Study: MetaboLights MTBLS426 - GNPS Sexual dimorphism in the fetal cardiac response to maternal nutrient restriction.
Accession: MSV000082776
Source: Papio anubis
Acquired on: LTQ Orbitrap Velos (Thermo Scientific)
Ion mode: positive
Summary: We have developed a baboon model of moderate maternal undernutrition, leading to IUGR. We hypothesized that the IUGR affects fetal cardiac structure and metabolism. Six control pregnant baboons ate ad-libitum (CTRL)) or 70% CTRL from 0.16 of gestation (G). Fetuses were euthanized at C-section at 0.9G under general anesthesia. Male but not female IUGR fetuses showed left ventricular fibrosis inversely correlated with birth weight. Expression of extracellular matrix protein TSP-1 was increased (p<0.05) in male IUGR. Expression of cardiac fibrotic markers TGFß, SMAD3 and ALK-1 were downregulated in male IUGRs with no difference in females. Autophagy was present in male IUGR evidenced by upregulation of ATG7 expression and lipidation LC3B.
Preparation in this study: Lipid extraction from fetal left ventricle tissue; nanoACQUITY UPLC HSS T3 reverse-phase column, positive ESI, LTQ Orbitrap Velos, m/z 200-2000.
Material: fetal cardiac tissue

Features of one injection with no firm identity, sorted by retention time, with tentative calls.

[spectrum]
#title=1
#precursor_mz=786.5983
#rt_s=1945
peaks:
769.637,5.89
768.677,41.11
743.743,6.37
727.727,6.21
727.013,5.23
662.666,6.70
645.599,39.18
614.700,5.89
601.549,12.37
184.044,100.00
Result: Best ion formula, uncertain: C44H85NO8P+. Likely class: Glycerophospholipids.

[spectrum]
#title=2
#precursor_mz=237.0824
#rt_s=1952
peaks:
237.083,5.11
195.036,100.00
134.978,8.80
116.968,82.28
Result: Likely calcium adduct ion: CaC8H21O3S+.

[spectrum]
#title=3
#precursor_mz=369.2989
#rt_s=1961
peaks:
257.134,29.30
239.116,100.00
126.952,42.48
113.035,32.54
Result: Composition C22H41O4+; not identified further. This scan alone may not settle the call. Much of the strong signal is not assigned to this ion.
